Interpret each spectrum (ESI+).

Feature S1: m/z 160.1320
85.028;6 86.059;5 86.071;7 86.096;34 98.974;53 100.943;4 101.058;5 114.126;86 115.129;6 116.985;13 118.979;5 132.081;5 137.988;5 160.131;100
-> Mass differences fit CH2O2 to 114.126. Best ion formula, uncertain: C8H18NO2+. Class: Carboxylic acids and derivatives. It comes off at 217 s.

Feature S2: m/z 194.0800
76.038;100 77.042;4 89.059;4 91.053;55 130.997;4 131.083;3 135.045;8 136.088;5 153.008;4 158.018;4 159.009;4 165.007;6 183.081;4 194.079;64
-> [M+H]+ of C10H11NO3; a weak lead is Phenylacetylglycine, O=C(O)CNC(=O)Cc1ccccc1 or something close to it. This scan alone may not settle the call. It comes off at 219 s.
Structure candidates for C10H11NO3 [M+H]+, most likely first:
Phenylacetylglycine, O=C(O)CNC(=O)Cc1ccccc1 0.38
other 0.62

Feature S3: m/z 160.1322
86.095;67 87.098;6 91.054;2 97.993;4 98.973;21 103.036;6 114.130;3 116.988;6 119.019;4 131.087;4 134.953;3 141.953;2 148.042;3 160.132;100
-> Best ion formula, uncertain: C8H18NO2+. Class: Carboxylic acids and derivatives. This scan alone may not settle the call. It comes off at 219 s.

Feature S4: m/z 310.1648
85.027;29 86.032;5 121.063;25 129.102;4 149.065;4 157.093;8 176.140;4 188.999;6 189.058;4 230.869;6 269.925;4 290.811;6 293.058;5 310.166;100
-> Best ion formula, uncertain: C16H24NO5+. This scan alone may not settle the call. It comes off at 219 s.

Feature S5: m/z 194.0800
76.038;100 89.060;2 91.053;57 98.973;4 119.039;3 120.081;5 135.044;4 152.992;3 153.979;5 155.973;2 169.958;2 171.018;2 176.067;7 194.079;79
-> Likely Phenylacetylglycine, O=C(O)CNC(=O)Cc1ccccc1 (C10H11NO3, [M+H]+). Class: Carboxylic acids and derivatives. It comes off at 220 s.
Structure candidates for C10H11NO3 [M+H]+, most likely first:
Phenylacetylglycine, O=C(O)CNC(=O)Cc1ccccc1 0.90
other 0.10

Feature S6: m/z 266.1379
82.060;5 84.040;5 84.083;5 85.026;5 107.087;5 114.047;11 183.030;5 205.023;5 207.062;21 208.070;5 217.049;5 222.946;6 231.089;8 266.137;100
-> Composition C14H20NO4+; not identified further. This scan alone may not settle the call. It comes off at 220 s.

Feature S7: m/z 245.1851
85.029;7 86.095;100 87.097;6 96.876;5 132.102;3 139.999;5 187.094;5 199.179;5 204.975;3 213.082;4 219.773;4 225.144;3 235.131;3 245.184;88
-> Ion C12H25N2O3+, likely [M+H]+ of C12H24N2O3; structure open. Class: Carboxylic acids and derivatives. This scan alone may not settle the call. It comes off at 221 s.
Structure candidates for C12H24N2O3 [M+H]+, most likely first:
Leucylleucine, CC(C)CC(N)C(=O)NC(CC(C)C)C(=O)O 0.23
H-Leu-Ile-OH, CCC(C)C(NC(=O)C(N)CC(C)C)C(=O)O 0.09
H-Ile-Leu-OH, CCC(C)C(N)C(=O)NC(CC(C)C)C(=O)O 0.05
Isoleucylisoleucine, CCC(C)C(N)C(=O)NC(C(=O)O)C(C)CC 0.04
other 0.59

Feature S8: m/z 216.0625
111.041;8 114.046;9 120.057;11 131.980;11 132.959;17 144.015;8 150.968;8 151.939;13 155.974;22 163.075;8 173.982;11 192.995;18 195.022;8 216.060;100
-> Composition C10H11NNaO3+; not identified further. Another ion of the same compound would help confirm this. It comes off at 221 s.

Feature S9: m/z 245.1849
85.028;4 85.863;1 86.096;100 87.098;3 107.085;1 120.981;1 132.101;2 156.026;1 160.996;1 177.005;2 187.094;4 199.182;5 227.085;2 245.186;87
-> Ion C12H25N2O3+, likely [M+H]+ of C12H24N2O3; structure open. Class: Carboxylic acids and derivatives. This scan alone may not settle the call. It comes off at 222 s.
Structure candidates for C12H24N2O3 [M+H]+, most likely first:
Leucylleucine, CC(C)CC(N)C(=O)NC(CC(C)C)C(=O)O 0.23
H-Leu-Ile-OH, CCC(C)C(NC(=O)C(N)CC(C)C)C(=O)O 0.09
H-Ile-Leu-OH, CCC(C)C(N)C(=O)NC(CC(C)C)C(=O)O 0.05
Isoleucylisoleucine, CCC(C)C(N)C(=O)NC(C(=O)O)C(C)CC 0.04
other 0.59

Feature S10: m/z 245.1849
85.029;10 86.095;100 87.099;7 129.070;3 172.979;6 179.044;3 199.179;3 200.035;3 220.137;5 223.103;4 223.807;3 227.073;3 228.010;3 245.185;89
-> Ion C12H25N2O3+, likely [M+H]+ of C12H24N2O3; structure open. Class: Carboxylic acids and derivatives. This scan alone may not settle the call. It comes off at 223 s.
Structure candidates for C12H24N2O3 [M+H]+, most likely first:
Leucylleucine, CC(C)CC(N)C(=O)NC(CC(C)C)C(=O)O 0.07
H-Leu-Ile-OH, CCC(C)C(NC(=O)C(N)CC(C)C)C(=O)O 0.05
other 0.88

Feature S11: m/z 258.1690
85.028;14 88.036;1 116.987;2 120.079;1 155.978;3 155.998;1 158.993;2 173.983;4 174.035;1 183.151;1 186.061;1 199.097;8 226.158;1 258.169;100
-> Composition C13H24NO4+; not identified further. This scan alone may not settle the call. It comes off at 224 s.

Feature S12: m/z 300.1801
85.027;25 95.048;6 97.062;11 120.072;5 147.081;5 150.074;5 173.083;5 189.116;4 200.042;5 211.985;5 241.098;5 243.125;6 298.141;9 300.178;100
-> Main product ions: 150.074 C5H12NO4+, 147.081 C10H11O+, 95.048 C6H7O+, 85.027 C4H5O2+. Best ion formula, uncertain: C15H26NO5+. It comes off at 225 s.

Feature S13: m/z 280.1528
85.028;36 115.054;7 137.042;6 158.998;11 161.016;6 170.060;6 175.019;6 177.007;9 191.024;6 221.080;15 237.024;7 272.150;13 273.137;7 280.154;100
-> Mass differences fit C3H9N to 221.080. Composition C15H22NO4+; not identified further. This scan alone may not settle the call. It comes off at 225 s.

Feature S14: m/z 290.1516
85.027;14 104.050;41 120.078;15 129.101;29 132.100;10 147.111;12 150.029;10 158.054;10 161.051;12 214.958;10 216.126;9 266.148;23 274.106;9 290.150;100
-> Fragments with one fitting formula: 147.111 C6H15N2O2+. Formula: undetermined. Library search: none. It comes off at 225 s.

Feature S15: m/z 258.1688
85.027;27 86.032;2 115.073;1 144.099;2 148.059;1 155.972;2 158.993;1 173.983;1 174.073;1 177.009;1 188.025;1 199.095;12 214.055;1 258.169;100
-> Mass differences fit C3H9N to 199.095. Composition C13H24NO4+; not identified further. This scan alone may not settle the call. It comes off at 226 s.

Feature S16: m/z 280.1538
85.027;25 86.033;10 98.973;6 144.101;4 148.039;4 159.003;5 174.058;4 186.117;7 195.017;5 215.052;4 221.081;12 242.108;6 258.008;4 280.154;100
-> Mass differences fit C3H9N to 221.081. Formula: undetermined. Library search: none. It comes off at 227 s.

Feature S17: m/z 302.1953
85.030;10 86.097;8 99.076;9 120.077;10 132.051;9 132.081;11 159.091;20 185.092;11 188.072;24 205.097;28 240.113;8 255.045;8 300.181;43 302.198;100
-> Fragments with one fitting formula: 132.081 C9H10N+, 86.097 C5H12N+. Often a marker: 86.097 (leucine or isoleucine immonium); isomers are possible. Formula: undetermined. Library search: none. It comes off at 227 s.

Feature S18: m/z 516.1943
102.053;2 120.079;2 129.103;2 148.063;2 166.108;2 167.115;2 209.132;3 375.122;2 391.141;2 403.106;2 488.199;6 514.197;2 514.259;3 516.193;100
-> Mass differences fit CO to 488.199. Fragments with one fitting formula: 102.053 C4H8NO2+. Formula: undetermined. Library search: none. It comes off at 230 s.

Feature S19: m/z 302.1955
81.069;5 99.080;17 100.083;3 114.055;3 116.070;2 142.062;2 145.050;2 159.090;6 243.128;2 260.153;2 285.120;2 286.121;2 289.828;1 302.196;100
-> Main product ions: 114.055 C5H8NO2+, 99.080 C6H11O+, 81.069 C6H9+. Best ion formula, uncertain: C15H28NO5+. It comes off at 233 s.

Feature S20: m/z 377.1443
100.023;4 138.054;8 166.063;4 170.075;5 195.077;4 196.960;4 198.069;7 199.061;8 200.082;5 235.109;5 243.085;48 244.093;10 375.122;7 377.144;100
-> Main product ions: 198.069 C4H12N3O6+, 170.075 C3H12N3O5+, 166.063 C12H8N+, 138.054 C7H8NO2+. Tentatively Riboflavin, Cc1cc2nc3c(=O)[nH]c(=O)nc-3n(CC(O)C(O)C(O)CO)c2cc1C (C17H20N4O6, [M+H]+). Class: Pteridines and derivatives. It comes off at 234 s.
Structure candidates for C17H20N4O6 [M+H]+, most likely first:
Riboflavin, Cc1cc2nc3c(=O)[nH]c(=O)nc-3n(CC(O)C(O)C(O)CO)c2cc1C 0.58
Cc1ccc2c(nc3c(=O)[nH]c(=O)nc-3n2CC(O)C(O)C(O)CO)c1C 0.09
other 0.33

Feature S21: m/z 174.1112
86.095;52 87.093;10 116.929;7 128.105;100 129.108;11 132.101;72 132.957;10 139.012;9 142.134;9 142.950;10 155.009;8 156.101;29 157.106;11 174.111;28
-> Mass differences fit H2O to 156.101, C2H2O to 132.101, CH2O2 to 128.105. Ion C8H16NO3+, likely [M+H]+ of C8H15NO3; structure open. Class: Carboxylic acids and derivatives. This scan alone may not settle the call. It comes off at 235 s.
Structure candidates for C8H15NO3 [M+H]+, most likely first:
N-acetyl-l-leucine, CC(=O)NC(CC(C)C)C(=O)O 0.23
N-Acetyl-allo-isoleucine, CCC(C)C(NC(C)=O)C(=O)O 0.10
N-acetyl-d-norleucine, CCCCC(NC(C)=O)C(=O)O 0.03
other 0.64

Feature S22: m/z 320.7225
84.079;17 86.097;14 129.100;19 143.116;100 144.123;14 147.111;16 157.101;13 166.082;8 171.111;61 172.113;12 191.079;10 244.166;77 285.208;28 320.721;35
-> Fragments with one fitting formula: 86.097 C5H12N+, 84.079 C5H10N+. Often a marker: 84.079 (lysine or pipecolate immonium); isomers are possible. Formula: undetermined. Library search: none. It comes off at 235 s.

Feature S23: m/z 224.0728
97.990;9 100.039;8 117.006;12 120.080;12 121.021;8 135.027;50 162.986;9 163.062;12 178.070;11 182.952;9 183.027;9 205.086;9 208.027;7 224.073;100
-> Best ion formula, uncertain: C11H14NO2S+. This scan alone may not settle the call. It comes off at 236 s.

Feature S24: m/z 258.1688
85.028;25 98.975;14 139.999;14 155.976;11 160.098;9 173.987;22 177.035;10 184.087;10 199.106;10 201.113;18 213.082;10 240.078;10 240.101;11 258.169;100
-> Composition C13H24NO4+; not identified further. This scan alone may not settle the call. It comes off at 236 s.

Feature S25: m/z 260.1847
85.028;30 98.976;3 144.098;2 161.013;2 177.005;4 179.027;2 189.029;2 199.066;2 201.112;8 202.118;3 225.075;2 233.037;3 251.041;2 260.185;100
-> Mass differences fit C3H9N to 201.112. Main product ions: 201.112 C10H17O4+, 85.028 C4H5O2+. Best ion formula, uncertain: C13H26NO4+. Class: Fatty Acyls. It comes off at 236 s.

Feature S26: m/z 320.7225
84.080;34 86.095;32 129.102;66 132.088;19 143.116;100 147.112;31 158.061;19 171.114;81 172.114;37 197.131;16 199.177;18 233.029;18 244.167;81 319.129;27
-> Fragments with one fitting formula: 86.095 C5H12N+, 84.080 C5H10N+. Often a marker: 86.095 (leucine or isoleucine immonium), 84.080 (lysine or pipecolate immonium); isomers are possible. Formula: undetermined. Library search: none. It comes off at 237 s.

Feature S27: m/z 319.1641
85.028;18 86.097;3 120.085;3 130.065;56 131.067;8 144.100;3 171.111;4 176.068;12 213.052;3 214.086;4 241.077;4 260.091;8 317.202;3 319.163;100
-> Mass differences fit C3H9N to 260.091. Main product ions: 260.091 C14H14NO4+, 214.086 C13H12NO2+, 176.068 C10H10NO2+, 171.111 C8H15N2O2+, 130.065 C9H8N+, 85.028 C4H5O2+. Tentatively C[N+](C)(C)CC(CC(=O)[O-])OC(=O)Cc1c[nH]c2ccccc12 (C17H22N2O4, [M+H]+). It comes off at 239 s.
Structure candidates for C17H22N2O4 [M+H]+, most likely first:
C[N+](C)(C)CC(CC(=O)[O-])OC(=O)Cc1c[nH]c2ccccc12 0.58
other 0.42

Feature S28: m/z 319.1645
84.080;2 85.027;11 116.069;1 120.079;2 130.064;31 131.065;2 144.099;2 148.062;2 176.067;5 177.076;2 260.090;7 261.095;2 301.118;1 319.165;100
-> Mass differences fit C3H9N to 260.090. Tentatively C[N+](C)(C)CC(CC(=O)[O-])OC(=O)Cc1c[nH]c2ccccc12 (C17H22N2O4, [M+H]+). It comes off at 240 s.
Structure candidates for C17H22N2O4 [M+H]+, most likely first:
C[N+](C)(C)CC(CC(=O)[O-])OC(=O)Cc1c[nH]c2ccccc12 0.60
other 0.40

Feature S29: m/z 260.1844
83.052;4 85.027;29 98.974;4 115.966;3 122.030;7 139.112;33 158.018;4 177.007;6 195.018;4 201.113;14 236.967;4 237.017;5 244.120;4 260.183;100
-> Assigned ions: 139.112 C9H15O+, 85.027 C4H5O2+. Best ion formula, uncertain: C13H26NO4+. It comes off at 240 s.

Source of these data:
Sample origin: Mus musculus
Mass spectrometer: maXis
Study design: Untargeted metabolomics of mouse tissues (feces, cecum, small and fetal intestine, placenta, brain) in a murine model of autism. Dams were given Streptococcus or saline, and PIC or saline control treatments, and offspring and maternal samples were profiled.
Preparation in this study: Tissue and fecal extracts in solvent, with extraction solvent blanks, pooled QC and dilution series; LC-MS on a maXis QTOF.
Study: CalTech murine model autism study
